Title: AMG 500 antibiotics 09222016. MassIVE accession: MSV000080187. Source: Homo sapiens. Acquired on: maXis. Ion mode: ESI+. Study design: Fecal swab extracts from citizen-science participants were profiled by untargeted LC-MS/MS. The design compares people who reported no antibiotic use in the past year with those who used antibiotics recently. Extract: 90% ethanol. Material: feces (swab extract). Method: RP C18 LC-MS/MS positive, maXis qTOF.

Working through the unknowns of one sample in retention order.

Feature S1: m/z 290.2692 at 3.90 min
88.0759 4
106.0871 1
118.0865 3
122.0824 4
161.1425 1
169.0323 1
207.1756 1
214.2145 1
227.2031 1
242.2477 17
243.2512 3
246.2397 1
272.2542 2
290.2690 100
Ion C16H36NO3+, likely [M+H]+ of C16H35NO3; structure open. This scan alone may not settle the call.
Peak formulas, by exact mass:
88.0759: C4H10NO+
118.0865: C5H12NO2+ (C11H24O lost)
242.2477: C15H32NO+ (CH4O2 lost)
290.2690: C16H36NO3+ precursor

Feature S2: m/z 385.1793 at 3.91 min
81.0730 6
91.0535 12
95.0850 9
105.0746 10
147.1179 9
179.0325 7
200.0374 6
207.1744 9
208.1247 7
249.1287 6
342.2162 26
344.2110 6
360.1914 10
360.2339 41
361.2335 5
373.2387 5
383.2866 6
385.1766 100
Fragments with one fitting formula: 95.0850 C7H11+, 91.0535 C7H7+. Often a marker: 91.0535 (benzyl or tropylium); isomers are possible.

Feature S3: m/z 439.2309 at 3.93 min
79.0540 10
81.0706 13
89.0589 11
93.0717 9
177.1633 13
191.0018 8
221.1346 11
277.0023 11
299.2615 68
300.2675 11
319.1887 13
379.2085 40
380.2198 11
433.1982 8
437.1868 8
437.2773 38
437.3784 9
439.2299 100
The ion is C21H36NaO8+. This scan alone may not settle the call.

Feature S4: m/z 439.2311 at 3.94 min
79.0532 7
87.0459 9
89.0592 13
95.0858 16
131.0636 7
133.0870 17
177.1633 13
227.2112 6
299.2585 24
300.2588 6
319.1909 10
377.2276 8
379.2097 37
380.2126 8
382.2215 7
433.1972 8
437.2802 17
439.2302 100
The ion is C21H36NaO8+. This scan alone may not settle the call.

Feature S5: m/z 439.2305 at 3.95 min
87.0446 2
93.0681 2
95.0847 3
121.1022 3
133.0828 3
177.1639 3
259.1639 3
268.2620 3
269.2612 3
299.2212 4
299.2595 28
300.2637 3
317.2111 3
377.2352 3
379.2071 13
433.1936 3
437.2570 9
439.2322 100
Precursor loses C2H4O2 to 379.2071. Fragments with one fitting formula: 95.0847 C7H11+, 87.0446 C4H7O2+.

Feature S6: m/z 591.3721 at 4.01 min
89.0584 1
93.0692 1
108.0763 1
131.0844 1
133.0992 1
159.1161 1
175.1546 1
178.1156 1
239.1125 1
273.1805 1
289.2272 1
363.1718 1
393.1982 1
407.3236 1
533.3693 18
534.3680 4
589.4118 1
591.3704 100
Fragments with one fitting formula: 131.0844 C10H11+, 93.0692 C7H9+.

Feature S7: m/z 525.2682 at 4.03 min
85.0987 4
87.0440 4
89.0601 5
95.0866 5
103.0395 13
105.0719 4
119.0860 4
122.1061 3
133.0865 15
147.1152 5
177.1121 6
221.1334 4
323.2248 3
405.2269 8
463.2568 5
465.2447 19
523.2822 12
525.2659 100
Precursor loses C2H4O2 to 465.2447. Fragments with one fitting formula: 119.0860 C9H11+, 103.0395 C4H7O3+, 89.0601 C4H9O2+, 87.0440 C4H7O2+. Often a marker: 89.0601 (polyethylene glycol unit); isomers are possible.

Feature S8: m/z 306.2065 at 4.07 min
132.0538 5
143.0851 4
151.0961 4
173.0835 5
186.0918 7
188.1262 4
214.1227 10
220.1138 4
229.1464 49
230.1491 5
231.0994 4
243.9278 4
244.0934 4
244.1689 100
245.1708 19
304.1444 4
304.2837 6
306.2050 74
Ion C18H28NO3+, likely [M+H]+ of C18H27NO3; structure open. This scan alone may not settle the call.
Possible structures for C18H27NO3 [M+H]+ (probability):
Droxypropine, CCC(=O)C1(c2ccccc2)CCN(CCOCCO)CC1 (0.24)
not listed (0.76)
Peak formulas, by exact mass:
143.0851: C11H11+ (C7H17NO3 lost)
229.1464: C15H19NO+•
244.1689: C16H22NO+ (C2H6O2 lost)
306.2050: C18H28NO3+ precursor

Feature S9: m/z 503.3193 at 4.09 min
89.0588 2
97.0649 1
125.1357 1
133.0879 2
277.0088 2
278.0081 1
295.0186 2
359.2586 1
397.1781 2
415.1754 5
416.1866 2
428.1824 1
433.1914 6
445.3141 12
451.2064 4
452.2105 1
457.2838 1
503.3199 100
Fragments with one fitting formula: 97.0649 C6H9O+, 89.0588 C4H9O2+.

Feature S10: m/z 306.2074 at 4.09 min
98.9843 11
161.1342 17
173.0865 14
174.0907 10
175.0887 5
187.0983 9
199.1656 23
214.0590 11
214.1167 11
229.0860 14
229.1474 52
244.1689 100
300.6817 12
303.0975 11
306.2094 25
The ion is C18H28NO3+. This scan alone may not settle the call.

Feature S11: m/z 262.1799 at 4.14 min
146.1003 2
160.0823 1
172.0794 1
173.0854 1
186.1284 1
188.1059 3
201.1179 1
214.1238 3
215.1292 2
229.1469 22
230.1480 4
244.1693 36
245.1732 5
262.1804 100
The ion is C16H24NO2+. This scan alone may not settle the call.
Peak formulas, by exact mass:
188.1059: C12H14NO+ (C4H10O lost)
244.1693: C16H22NO+ (H2O lost)
262.1804: C16H24NO2+ precursor

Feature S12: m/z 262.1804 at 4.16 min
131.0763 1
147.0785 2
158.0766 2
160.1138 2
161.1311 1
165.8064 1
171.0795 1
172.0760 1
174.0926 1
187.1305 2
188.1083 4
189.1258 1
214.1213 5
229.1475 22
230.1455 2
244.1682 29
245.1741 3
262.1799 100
The ion is C16H24NO2+. This scan alone may not settle the call.
Peak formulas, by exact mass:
161.1311: C12H17+ (C4H7NO2 lost)
189.1258: C13H17O+ (C3H7NO lost)
214.1213: C14H16NO+ (C2H8O lost)
244.1682: C16H22NO+ (H2O lost)
262.1799: C16H24NO2+ precursor

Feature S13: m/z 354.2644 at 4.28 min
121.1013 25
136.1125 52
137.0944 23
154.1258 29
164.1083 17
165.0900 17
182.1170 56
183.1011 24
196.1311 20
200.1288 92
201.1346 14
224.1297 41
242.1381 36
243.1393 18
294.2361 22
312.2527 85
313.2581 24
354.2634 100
The ion is C20H36NO4+. This scan alone may not settle the call.

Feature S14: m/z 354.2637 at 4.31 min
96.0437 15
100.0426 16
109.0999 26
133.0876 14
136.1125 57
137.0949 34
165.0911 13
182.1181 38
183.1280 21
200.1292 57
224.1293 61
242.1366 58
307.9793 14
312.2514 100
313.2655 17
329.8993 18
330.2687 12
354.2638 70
The ion is C20H36NO4+. This scan alone may not settle the call.

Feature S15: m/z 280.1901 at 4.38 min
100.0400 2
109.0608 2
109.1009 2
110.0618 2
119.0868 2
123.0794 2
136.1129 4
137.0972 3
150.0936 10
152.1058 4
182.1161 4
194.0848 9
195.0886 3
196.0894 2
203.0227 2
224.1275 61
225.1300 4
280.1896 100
Ion C16H26NO3+, likely [M+H]+ of C16H25NO3; structure open. This scan alone may not settle the call.
Possible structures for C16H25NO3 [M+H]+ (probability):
Axomadol, COc1cccc(C2(O)CC(O)CCC2CN(C)C)c1 (0.13)
not listed (0.87)
Peak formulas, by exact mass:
152.1058: C9H14NO+ (C7H12O2 lost)
182.1161: C10H16NO2+ (C6H10O lost)
224.1275: C12H18NO3+ (C4H8 lost)
280.1896: C16H26NO3+ precursor

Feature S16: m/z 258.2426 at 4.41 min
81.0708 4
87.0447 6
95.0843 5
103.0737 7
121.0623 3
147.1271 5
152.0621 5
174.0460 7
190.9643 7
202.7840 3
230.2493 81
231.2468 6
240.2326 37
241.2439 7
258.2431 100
Ion formula probably C15H32NO2+. This scan alone may not settle the call.

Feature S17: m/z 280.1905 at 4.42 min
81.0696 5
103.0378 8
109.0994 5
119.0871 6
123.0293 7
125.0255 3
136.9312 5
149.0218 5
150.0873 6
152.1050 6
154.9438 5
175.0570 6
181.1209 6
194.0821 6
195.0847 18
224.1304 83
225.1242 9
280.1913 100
The ion is C16H26NO3+. This scan alone may not settle the call. Much of the strong signal is not assigned to this ion.

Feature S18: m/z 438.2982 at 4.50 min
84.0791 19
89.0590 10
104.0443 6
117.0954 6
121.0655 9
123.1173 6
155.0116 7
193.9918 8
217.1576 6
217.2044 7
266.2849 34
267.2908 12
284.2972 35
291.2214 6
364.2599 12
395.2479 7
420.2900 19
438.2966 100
Ion formula probably C21H45NO6P+.

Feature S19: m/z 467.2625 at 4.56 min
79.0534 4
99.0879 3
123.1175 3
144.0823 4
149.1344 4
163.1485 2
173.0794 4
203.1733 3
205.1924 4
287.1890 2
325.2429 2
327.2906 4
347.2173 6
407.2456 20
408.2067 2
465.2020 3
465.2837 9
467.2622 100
Ion formula probably C23H40NaO8+. This scan alone may not settle the call.

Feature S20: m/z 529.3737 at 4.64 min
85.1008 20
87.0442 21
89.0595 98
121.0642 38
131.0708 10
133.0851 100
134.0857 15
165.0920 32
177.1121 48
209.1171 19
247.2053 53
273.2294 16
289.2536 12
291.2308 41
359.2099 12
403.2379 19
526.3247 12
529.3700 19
Ion C29H53O8+, likely [M+H]+ of C29H52O8; structure open.
Possible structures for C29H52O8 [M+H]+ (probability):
CCCCCCCCCc1ccc(OCCOCCOCCOCCOCCOCCOCCO)cc1 (0.22)
CCCCCCC(C)(C)c1ccc(OCCOCCOCCOCCOCCOCCOCCO)cc1 (0.15)
not listed (0.63)
Peak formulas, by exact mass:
85.1008: C6H13+
87.0442: C4H7O2+
121.0642: C8H9O+
131.0708: C6H11O3+
209.1171: C12H17O3+
247.2053: C17H27O+
291.2308: C19H31O2+
529.3700: C29H53O8+ precursor

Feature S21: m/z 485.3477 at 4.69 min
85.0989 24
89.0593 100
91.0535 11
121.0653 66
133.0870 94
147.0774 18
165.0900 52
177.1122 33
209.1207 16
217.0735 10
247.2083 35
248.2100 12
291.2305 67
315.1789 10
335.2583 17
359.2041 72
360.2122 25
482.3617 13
Tentatively CCCCCCCCCc1ccc(OCCOCCOCCOCCOCCOCCO)cc1 or a related isomer (C27H48O7, [M+H]+).
Possible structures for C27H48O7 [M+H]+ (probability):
CCCCCCCCCc1ccc(OCCOCCOCCOCCOCCOCCO)cc1 (0.12)
CCCCCCC(C)(C)c1ccc(OCCOCCOCCOCCOCCOCCO)cc1 (0.12)
not listed (0.76)
Peak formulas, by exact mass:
91.0535: C7H7+
121.0653: C8H9O+
165.0900: C10H13O2+
291.2305: C19H31O2+ (C8H18O5 lost)
315.1789: C16H27O6+ (C11H22O lost)
335.2583: C21H35O3+ (C6H14O4 lost)
359.2041: C18H31O7+ (C9H18 lost)

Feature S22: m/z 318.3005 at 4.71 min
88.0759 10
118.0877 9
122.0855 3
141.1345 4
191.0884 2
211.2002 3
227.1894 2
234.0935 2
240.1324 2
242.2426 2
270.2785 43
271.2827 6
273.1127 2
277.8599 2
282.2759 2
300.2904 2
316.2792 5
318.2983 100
Ion formula probably C18H40NO3+. This scan alone may not settle the call.
Peak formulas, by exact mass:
88.0759: C4H10NO+
270.2785: C17H36NO+ (CH4O2 lost)
300.2904: C18H38NO2+ (H2O lost)
318.2983: C18H40NO3+ precursor

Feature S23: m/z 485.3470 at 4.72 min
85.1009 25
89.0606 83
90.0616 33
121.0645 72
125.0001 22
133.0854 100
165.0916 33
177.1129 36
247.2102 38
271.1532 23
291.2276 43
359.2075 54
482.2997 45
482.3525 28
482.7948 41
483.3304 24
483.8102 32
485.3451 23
Ion C27H49O7+, likely [M+H]+ of C27H48O7; structure open.

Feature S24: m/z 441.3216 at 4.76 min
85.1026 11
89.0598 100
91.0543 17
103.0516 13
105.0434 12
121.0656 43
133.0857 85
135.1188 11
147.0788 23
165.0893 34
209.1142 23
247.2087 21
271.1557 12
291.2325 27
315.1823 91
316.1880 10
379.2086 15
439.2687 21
Ion formula probably C25H45O6+. This scan alone may not settle the call.

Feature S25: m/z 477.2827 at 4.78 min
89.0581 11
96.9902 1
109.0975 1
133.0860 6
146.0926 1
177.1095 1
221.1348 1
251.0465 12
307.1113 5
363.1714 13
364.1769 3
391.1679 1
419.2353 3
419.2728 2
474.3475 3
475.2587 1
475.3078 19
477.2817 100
Fragments with one fitting formula: 133.0860 C6H13O3+. Often a marker: 133.0860 (polyethylene glycol unit); isomers are possible.
